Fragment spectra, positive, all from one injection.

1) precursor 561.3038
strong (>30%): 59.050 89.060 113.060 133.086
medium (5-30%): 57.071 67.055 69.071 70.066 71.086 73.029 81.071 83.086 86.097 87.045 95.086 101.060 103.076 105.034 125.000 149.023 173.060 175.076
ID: By mass alone: 89.060 C4H9O2+, 87.045 C4H7O2+, 86.097 C5H12N+, 83.086 C6H11+, 81.071 C6H9+, 73.029 C3H5O2+, 71.086 C5H11+, 70.066 C4H8N+, 69.071 C5H9+, 67.055 C5H7+, 59.050 C3H7O+, 57.071 C4H9+. Commonly read as 89.060 (polyethylene glycol unit), 86.097 (leucine or isoleucine immonium), though other structures fit. tR 1490 s.

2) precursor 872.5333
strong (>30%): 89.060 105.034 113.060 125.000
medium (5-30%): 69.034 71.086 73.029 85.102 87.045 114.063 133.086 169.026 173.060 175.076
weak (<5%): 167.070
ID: By mass alone: 89.060 C4H9O2+, 87.045 C4H7O2+, 85.102 C6H13+, 73.029 C3H5O2+, 71.086 C5H11+. Commonly read as 89.060 (polyethylene glycol unit), though other structures fit. tR 1490 s.

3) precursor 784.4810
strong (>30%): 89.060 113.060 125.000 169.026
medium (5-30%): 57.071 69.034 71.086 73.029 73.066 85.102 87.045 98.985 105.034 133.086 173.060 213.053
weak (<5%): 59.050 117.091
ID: By mass alone: 89.060 C4H9O2+, 87.045 C4H7O2+, 85.102 C6H13+, 73.029 C3H5O2+, 71.086 C5H11+, 57.071 C4H9+. Commonly read as 89.060 (polyethylene glycol unit), though other structures fit. tR 1490 s.

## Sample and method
Organism: Theonella swinhoei
Instrument: Q Exactive
Strain: yellow chemotype
Title: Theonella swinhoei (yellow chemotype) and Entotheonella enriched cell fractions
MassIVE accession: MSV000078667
